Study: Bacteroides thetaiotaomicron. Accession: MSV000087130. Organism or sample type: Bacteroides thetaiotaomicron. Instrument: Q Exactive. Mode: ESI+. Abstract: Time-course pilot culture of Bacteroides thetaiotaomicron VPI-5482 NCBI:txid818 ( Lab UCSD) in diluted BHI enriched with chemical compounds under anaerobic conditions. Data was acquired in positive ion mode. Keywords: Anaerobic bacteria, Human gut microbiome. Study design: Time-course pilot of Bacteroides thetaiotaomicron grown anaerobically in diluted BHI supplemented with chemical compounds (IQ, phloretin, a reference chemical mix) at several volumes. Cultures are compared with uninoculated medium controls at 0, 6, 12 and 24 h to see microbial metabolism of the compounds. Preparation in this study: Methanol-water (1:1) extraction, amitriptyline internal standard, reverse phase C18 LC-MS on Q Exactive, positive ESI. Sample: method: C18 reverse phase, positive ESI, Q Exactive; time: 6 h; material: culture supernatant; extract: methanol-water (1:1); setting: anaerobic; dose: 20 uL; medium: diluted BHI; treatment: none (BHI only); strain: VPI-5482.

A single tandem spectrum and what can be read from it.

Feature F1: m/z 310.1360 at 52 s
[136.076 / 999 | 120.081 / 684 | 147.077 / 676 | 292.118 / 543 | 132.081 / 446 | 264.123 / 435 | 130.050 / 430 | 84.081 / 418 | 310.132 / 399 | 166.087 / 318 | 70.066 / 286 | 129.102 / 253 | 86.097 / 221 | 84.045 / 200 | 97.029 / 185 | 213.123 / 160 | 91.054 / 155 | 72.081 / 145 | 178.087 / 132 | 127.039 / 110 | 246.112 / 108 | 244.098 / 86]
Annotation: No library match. Tentative formulas, best first: C9H20N5O7+, score 0.79. The first would be C9H19N5O7 as [M+H]+. Under C9H20N5O7+: fragment formulas: 147.077 C5H11N2O3+, 130.050 C5H8NO3+, 129.102 C6H13N2O+, 127.039 C6H7O3+, 97.029 C5H5O2+, 86.097 C5H12N+, 84.081 C5H10N+, 84.045 C4H6NO+, 72.081 C4H10N+, 70.066 C4H8N+.
